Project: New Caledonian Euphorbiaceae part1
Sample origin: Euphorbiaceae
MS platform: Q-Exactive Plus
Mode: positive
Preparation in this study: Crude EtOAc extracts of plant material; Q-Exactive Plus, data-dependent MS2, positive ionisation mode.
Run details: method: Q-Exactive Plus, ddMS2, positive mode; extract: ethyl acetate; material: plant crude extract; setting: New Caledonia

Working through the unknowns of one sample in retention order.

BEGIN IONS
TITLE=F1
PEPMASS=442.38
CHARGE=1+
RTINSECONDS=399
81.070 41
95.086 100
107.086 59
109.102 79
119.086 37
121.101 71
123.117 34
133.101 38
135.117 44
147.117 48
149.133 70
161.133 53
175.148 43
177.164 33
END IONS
Low-mass fragments fit 161.133 C12H17+, 149.133 C11H17+, 119.086 C9H11+, 109.102 C8H13+, 107.086 C8H11+, 95.086 C7H11+, 81.070 C6H9+. No formula scored well. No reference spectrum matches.

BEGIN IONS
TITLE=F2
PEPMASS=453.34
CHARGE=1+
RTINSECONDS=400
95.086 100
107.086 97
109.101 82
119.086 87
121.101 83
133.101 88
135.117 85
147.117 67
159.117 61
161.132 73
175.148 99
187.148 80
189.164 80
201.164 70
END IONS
Low-mass fragments fit 161.132 C12H17+, 119.086 C9H11+, 109.101 C8H13+, 107.086 C8H11+, 95.086 C7H11+. No formula scored well. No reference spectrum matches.

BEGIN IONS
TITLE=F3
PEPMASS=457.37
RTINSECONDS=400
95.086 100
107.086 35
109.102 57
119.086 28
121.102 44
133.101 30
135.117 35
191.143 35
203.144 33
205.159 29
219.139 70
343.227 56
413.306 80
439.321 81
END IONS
Low-mass fragments fit 119.086 C9H11+, 109.102 C8H13+, 107.086 C8H11+, 95.086 C7H11+. No formula scored well. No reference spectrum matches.

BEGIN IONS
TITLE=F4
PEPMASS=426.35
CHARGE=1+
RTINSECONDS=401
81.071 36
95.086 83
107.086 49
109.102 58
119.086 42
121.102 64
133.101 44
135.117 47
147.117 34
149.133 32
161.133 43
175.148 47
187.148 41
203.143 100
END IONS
Low-mass fragments fit 161.133 C12H17+, 149.133 C11H17+, 119.086 C9H11+, 109.102 C8H13+, 107.086 C8H11+, 95.086 C7H11+, 81.071 C6H9+. No formula scored well. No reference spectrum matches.

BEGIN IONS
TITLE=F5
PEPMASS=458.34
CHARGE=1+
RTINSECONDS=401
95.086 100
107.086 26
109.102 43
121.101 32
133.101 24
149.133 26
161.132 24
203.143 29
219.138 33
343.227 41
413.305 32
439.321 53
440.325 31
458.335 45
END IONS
Low-mass fragments fit 161.132 C12H17+, 149.133 C11H17+, 109.102 C8H13+, 107.086 C8H11+, 95.086 C7H11+. No formula scored well. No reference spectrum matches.

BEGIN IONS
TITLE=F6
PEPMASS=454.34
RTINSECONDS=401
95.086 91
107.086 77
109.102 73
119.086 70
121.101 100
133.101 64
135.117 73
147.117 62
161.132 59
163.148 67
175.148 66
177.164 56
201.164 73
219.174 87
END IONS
Ion formula C30H45O3+; adduct and structure open. What was isolated is the M+1 isotope of that ion. (p = 0.91)

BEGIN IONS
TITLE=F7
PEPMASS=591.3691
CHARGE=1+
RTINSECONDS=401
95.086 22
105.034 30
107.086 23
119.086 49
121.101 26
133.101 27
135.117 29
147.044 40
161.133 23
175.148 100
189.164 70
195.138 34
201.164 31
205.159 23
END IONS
Low-mass fragments fit 161.133 C12H17+, 119.086 C9H11+, 107.086 C8H11+, 95.086 C7H11+. No formula scored well. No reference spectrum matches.

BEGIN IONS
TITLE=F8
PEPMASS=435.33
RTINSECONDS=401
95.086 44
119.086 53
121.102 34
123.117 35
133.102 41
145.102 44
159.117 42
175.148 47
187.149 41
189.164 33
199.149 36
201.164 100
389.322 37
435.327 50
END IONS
Low-mass fragments fit 119.086 C9H11+, 95.086 C7H11+. No formula scored well. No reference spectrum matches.

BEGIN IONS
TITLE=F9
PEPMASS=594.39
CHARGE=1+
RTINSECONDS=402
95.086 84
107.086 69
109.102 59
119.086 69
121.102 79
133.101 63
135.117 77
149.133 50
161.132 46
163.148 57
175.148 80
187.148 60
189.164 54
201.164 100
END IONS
Low-mass fragments fit 163.148 C12H19+, 161.132 C12H17+, 149.133 C11H17+, 119.086 C9H11+, 109.102 C8H13+, 107.086 C8H11+, 95.086 C7H11+. No formula scored well. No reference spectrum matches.

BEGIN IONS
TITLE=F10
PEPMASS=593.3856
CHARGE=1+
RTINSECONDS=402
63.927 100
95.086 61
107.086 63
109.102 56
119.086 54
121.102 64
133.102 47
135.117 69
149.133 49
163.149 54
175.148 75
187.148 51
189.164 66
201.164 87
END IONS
Low-mass fragments fit 163.149 C12H19+, 149.133 C11H17+, 119.086 C9H11+, 109.102 C8H13+, 107.086 C8H11+, 95.086 C7H11+. No formula scored well. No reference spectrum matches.

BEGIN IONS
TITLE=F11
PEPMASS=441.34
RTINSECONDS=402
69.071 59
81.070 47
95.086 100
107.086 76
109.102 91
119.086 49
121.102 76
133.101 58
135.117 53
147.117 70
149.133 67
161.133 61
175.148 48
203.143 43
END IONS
Low-mass fragments fit 161.133 C12H17+, 149.133 C11H17+, 119.086 C9H11+, 109.102 C8H13+, 107.086 C8H11+, 95.086 C7H11+, 81.070 C6H9+, 69.071 C5H9+. No formula scored well. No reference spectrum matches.

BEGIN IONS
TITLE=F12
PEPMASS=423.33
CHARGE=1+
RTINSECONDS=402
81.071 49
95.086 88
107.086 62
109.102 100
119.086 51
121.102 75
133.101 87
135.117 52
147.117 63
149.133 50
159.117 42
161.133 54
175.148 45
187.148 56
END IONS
Low-mass fragments fit 161.133 C12H17+, 149.133 C11H17+, 119.086 C9H11+, 109.102 C8H13+, 107.086 C8H11+, 95.086 C7H11+, 81.071 C6H9+. No formula scored well. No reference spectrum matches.

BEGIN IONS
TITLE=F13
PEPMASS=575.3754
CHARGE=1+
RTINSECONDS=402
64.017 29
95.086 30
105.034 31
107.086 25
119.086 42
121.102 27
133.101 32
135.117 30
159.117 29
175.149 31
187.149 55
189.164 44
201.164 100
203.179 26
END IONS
Low-mass fragments fit 119.086 C9H11+, 107.086 C8H11+, 95.086 C7H11+. No formula scored well. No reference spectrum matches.

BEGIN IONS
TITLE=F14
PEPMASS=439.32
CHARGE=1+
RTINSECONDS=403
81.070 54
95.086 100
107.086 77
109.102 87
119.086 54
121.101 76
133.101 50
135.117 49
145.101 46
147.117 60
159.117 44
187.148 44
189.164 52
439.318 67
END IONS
Low-mass fragments fit 119.086 C9H11+, 109.102 C8H13+, 107.086 C8H11+, 95.086 C7H11+, 81.070 C6H9+. No formula scored well. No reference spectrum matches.

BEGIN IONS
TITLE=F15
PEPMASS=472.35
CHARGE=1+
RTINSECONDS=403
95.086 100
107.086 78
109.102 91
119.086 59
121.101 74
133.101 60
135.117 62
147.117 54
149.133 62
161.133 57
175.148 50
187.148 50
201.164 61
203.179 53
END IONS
Likely formula C30H46O4 ([M+H]+, ion C30H47O4+). What was isolated is the M+1 isotope of that ion. (p = 0.83)

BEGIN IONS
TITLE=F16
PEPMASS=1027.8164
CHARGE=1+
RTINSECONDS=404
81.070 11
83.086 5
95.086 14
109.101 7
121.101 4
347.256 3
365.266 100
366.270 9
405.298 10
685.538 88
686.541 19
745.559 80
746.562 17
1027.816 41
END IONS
Low-mass fragments fit 109.101 C8H13+, 95.086 C7H11+, 81.070 C6H9+. No formula scored well. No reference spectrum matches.

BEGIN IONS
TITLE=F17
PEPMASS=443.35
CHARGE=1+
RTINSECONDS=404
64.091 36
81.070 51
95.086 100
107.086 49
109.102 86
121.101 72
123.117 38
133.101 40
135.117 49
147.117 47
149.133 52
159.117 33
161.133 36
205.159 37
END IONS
Low-mass fragments fit 161.133 C12H17+, 149.133 C11H17+, 109.102 C8H13+, 107.086 C8H11+, 95.086 C7H11+, 81.070 C6H9+. No formula scored well. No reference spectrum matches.

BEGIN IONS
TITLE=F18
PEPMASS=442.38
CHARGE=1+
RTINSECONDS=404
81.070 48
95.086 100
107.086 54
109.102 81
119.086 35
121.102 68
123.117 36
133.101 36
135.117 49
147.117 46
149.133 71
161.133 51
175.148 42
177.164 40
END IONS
Low-mass fragments fit 161.133 C12H17+, 149.133 C11H17+, 119.086 C9H11+, 109.102 C8H13+, 107.086 C8H11+, 95.086 C7H11+, 81.070 C6H9+. No formula scored well. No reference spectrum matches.

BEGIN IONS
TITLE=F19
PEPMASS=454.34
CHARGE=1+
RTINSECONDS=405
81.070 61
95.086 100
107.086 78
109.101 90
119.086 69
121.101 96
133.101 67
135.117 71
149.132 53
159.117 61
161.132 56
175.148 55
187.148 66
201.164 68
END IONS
Ion formula C30H45O3+; adduct and structure open. What was isolated is the M+1 isotope of that ion. (p = 0.95)

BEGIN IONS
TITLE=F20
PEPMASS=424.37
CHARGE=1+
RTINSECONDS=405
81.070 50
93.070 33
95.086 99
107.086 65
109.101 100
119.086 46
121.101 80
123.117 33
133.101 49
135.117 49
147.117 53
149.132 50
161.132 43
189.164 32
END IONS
Low-mass fragments fit 161.132 C12H17+, 149.132 C11H17+, 119.086 C9H11+, 109.101 C8H13+, 107.086 C8H11+, 95.086 C7H11+, 93.070 C7H9+, 81.070 C6H9+. No formula scored well. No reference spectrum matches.

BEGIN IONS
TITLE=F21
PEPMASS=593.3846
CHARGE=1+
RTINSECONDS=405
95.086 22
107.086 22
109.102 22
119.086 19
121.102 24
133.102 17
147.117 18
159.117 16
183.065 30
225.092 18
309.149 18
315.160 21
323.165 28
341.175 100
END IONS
Low-mass fragments fit 119.086 C9H11+, 109.102 C8H13+, 107.086 C8H11+, 95.086 C7H11+. No formula scored well. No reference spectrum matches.

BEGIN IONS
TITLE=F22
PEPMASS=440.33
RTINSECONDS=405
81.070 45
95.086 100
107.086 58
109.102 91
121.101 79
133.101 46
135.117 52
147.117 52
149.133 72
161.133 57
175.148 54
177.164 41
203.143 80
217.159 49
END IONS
Low-mass fragments fit 161.133 C12H17+, 149.133 C11H17+, 109.102 C8H13+, 107.086 C8H11+, 95.086 C7H11+, 81.070 C6H9+. No formula scored well. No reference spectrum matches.

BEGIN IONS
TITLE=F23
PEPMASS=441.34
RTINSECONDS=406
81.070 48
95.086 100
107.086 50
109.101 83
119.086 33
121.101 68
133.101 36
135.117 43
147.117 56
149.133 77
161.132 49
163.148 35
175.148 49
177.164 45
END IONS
Low-mass fragments fit 163.148 C12H19+, 161.132 C12H17+, 149.133 C11H17+, 119.086 C9H11+, 109.101 C8H13+, 107.086 C8H11+, 95.086 C7H11+, 81.070 C6H9+. No formula scored well. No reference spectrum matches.

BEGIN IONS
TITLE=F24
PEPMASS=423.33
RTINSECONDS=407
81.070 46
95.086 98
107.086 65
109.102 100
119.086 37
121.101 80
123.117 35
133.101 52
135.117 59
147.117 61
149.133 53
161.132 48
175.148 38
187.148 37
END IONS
Low-mass fragments fit 161.132 C12H17+, 149.133 C11H17+, 119.086 C9H11+, 109.102 C8H13+, 107.086 C8H11+, 95.086 C7H11+, 81.070 C6H9+. No formula scored well. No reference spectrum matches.

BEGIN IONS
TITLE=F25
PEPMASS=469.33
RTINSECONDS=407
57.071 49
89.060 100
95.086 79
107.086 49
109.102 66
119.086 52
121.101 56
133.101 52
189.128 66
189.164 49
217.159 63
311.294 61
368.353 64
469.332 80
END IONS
Low-mass fragments fit 119.086 C9H11+, 109.102 C8H13+, 107.086 C8H11+, 95.086 C7H11+, 89.060 C4H9O2+, 57.071 C4H9+. Often a marker: 89.060 (polyethylene glycol unit); isomers are possible. No formula scored well. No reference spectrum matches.

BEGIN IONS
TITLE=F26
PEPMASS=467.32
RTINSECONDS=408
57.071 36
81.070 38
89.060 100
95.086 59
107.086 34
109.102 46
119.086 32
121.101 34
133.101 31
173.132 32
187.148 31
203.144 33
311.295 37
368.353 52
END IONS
Low-mass fragments fit 173.132 C13H17+, 119.086 C9H11+, 109.102 C8H13+, 107.086 C8H11+, 95.086 C7H11+, 89.060 C4H9O2+, 81.070 C6H9+, 57.071 C4H9+. Often a marker: 89.060 (polyethylene glycol unit); isomers are possible. No formula scored well. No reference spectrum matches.

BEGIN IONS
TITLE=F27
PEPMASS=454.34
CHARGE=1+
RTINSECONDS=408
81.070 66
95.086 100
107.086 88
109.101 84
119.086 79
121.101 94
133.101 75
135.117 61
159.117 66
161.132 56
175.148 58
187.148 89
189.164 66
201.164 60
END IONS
Ion formula C30H45O3+; adduct and structure open. What was isolated is the M+1 isotope of that ion. (p = 0.98)

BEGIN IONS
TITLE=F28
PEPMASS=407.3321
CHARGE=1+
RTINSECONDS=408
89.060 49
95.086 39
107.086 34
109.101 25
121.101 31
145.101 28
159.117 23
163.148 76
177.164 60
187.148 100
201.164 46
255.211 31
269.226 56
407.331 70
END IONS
Low-mass fragments fit 163.148 C12H19+, 109.101 C8H13+, 107.086 C8H11+, 95.086 C7H11+, 89.060 C4H9O2+. Often a marker: 89.060 (polyethylene glycol unit); isomers are possible. No formula scored well. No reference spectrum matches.

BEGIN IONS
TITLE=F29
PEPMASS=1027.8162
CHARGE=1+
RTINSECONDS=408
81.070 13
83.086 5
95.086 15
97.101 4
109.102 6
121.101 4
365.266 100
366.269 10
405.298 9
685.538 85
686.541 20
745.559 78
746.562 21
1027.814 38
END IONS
Low-mass fragments fit 109.102 C8H13+, 95.086 C7H11+, 81.070 C6H9+. No formula scored well. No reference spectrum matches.
